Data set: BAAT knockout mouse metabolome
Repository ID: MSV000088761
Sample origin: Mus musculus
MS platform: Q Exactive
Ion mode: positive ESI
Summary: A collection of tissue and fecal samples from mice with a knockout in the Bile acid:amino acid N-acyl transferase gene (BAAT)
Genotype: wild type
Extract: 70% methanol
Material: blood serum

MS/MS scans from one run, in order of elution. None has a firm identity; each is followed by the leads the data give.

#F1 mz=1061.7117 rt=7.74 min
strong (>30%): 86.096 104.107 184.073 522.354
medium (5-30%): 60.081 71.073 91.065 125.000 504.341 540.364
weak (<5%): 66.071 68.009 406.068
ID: Best ion formula, uncertain: C52H107N2O15P2+. Another ion of the same compound would help confirm this.
Peak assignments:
  m/z 406.068 C18H17NO8P+
  m/z 184.073 C5H15NO4P+
  m/z 125.000 C2H6O4P+
  m/z 104.107 C5H14NO+
  m/z 86.096 C5H12N+
  m/z 60.081 C3H10N+

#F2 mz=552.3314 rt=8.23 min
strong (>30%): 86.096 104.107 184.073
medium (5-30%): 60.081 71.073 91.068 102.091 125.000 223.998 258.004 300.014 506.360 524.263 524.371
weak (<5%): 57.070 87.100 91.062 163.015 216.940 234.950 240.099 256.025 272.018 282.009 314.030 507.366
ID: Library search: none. No formula scored well. Low-mass fragments fit 104.107 C5H14NO+, 102.091 C5H12NO+, 86.096 C5H12N+, 60.081 C3H10N+. Commonly read as 104.107 (choline), though other structures fit.

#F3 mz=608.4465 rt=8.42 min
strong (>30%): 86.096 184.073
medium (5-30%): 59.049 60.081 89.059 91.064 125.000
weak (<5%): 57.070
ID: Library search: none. No formula scored well. Low-mass fragments fit 89.059 C4H9O2+, 86.096 C5H12N+, 60.081 C3H10N+, 59.049 C3H7O+.
